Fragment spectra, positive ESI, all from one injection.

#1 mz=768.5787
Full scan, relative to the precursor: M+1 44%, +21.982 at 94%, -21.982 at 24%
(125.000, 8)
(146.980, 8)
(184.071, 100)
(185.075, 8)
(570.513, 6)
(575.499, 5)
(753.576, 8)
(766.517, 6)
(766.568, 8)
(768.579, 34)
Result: A weak lead: PC O-36:4, C44H82NO7P, [M+H]+. (p = 0.58). Eluted at 17.7 min. CE 20.
Annotated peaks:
125.000 C2H6O4P+
184.071 C5H15NO4P+
575.499 C37H67O4+
768.579 C44H83NO7P+ (precursor)

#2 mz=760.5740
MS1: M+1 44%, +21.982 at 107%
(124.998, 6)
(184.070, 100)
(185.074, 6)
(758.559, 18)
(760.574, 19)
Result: Likely the lipid PC 34:2 (C42H80NO8P, [M+H]+). What was isolated is the M+2 isotope of that ion. (p = 0.72). Eluted at 17.9 min. CE 20.

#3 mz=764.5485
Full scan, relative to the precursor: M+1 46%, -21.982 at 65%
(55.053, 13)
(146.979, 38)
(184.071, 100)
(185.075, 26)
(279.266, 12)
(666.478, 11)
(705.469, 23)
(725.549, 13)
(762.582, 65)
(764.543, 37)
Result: Best ion formula, uncertain: C42H80NNaO7P+. This ion alone may not settle the call. Eluted at 17.8 min. CE 20.

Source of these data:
Species: Homo sapiens
Acquired on: Bruker TIMS tof MS
Sample metadata: extract: FASP filtrate; material: urine; chromatography: Reversed phase; Bruker Intensity Solo 1.8 C18-2 (2.1 × 100 mm 1.8 μm 90 Å); factor: Metabolite peak Area; sample source: Urine
Title: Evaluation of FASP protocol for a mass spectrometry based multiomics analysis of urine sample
